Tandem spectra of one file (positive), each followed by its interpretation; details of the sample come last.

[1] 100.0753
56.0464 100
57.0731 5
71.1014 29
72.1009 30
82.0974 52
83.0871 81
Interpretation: Ion formula probably C5H10NO+. Much of the strong signal is not assigned to this ion. tR 520 s.

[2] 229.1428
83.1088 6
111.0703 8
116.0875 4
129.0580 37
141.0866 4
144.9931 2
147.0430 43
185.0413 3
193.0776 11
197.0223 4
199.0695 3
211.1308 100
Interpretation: Ion formula probably C12H21O4+. This scan alone may not settle the call. Confidence 0.63. tR 520 s.
Peak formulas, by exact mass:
  m/z 211.1308 C12H19O3+ (loss of H2O)

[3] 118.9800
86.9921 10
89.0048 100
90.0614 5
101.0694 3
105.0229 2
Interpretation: Likely inorganic or metal-containing ion. This scan alone may not settle the call. Confidence 0.78. tR 520 s.

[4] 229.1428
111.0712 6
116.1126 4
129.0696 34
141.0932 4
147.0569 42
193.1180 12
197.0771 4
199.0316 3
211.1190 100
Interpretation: Composition C12H21O4+; not identified further. This scan alone may not settle the call. Much of the strong signal is not assigned to this ion. tR 521 s.

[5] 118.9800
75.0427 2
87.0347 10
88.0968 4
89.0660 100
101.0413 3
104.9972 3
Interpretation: Likely inorganic or metal-containing ion. This scan alone may not settle the call. Confidence 0.78. tR 521 s.

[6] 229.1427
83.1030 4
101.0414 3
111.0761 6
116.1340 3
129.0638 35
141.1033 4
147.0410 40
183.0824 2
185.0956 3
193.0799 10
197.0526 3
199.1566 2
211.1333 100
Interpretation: Ion formula probably C12H21O4+. This scan alone may not settle the call. Confidence 0.66. tR 522 s.
Peak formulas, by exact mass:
  m/z 211.1333 C12H19O3+ (loss of H2O)

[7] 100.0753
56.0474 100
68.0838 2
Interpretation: Ion formula probably C5H10NO+. Much of the strong signal is not assigned to this ion. tR 522 s.

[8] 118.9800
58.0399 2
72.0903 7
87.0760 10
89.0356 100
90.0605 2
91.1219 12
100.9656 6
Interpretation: Likely inorganic or metal-containing ion. This scan alone may not settle the call. Confidence 0.78. tR 522 s.

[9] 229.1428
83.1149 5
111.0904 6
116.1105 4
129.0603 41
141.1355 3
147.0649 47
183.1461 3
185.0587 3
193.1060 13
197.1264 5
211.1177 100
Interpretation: Ion formula probably C12H21O4+. This scan alone may not settle the call. Much of the strong signal is not assigned to this ion. tR 523 s.

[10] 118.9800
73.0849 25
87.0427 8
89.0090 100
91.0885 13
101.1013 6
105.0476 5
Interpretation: Likely inorganic or metal-containing ion. This scan alone may not settle the call. Confidence 0.78. tR 523 s.

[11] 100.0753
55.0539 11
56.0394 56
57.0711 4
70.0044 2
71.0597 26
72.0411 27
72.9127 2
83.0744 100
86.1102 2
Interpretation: Ion formula probably C5H10NO+. Confidence 0.78. tR 524 s.
Candidates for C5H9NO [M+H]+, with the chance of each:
  Butyl isocyanate, CCCCN=C=O 0.25
  1-methyl-1-oxido-2,5-dihydropyrrol-1-ium, C[N+]1([O-])CC=CC1 0.04
  none of these 0.71
Peak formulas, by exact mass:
  m/z 55.0539 C4H7+ (loss of CH3NO)

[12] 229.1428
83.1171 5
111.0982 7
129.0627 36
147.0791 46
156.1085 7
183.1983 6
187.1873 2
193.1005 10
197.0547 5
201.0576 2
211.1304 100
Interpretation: C12H21O4+; most likely C12H20O4 as [M+H]+. No structure assigned. tR 542 s.

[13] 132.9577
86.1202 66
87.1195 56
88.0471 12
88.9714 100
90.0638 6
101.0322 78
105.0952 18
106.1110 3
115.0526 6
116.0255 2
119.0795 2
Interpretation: Likely inorganic or metal-containing ion. This scan alone may not settle the call. Confidence 0.70. tR 542 s.

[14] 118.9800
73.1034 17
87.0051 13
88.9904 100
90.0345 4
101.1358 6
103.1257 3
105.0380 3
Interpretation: Likely inorganic or metal-containing ion. This scan alone may not settle the call. Confidence 0.78. tR 542 s.

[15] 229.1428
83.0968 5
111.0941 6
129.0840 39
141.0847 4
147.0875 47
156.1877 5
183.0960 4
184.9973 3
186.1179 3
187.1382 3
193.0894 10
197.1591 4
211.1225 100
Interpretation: Ion formula probably C12H21O4+. This scan alone may not settle the call. Much of the strong signal is not assigned to this ion. tR 543 s.

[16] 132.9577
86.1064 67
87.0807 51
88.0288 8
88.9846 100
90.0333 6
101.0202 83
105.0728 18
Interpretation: Likely inorganic or metal-containing ion. This scan alone may not settle the call. Confidence 0.73. tR 543 s.

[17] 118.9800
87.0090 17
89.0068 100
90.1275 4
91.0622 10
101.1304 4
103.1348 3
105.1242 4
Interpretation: Likely inorganic or metal-containing ion. This scan alone may not settle the call. Confidence 0.78. tR 543 s.

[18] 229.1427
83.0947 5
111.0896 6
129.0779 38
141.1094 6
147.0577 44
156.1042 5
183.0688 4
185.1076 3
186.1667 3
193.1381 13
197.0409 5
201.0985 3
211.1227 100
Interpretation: Ion formula probably C12H21O4+. This scan alone may not settle the call. Much of the strong signal is not assigned to this ion. tR 544 s.

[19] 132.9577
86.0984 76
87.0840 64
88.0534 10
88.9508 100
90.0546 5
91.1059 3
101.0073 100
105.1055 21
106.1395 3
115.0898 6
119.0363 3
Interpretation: Likely inorganic or metal-containing ion. This scan alone may not settle the call. Confidence 0.72. tR 544 s.

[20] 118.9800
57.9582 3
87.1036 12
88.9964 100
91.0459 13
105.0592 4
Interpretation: Likely inorganic or metal-containing ion. This scan alone may not settle the call. Confidence 0.78. tR 544 s.

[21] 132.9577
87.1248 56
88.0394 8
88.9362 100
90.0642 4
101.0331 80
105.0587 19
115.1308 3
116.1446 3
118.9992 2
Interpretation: Likely inorganic or metal-containing ion. This scan alone may not settle the call. Confidence 0.67. tR 545 s.

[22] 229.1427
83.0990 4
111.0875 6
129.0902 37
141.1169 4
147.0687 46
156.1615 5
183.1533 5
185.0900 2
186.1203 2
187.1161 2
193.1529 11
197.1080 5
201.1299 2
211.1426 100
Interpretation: Ion formula probably C12H21O4+. This scan alone may not settle the call. Much of the strong signal is not assigned to this ion. tR 545 s.

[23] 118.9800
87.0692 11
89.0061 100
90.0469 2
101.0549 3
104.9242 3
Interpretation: Likely inorganic or metal-containing ion. This scan alone may not settle the call. Confidence 0.78. tR 545 s.

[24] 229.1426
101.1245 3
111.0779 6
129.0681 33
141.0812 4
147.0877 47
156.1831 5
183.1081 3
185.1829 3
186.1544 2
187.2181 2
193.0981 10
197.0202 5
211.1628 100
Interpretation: Ion formula probably C12H21O4+. This scan alone may not settle the call. Much of the strong signal is not assigned to this ion. tR 546 s.

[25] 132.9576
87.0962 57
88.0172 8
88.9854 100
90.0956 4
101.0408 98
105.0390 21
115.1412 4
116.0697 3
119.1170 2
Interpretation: Likely inorganic or metal-containing ion. This scan alone may not settle the call. Confidence 0.64. tR 546 s.

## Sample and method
MS platform: LTQ Orbitrap Velos (Thermo Scientific)
Run type: pooled QC
Dataset: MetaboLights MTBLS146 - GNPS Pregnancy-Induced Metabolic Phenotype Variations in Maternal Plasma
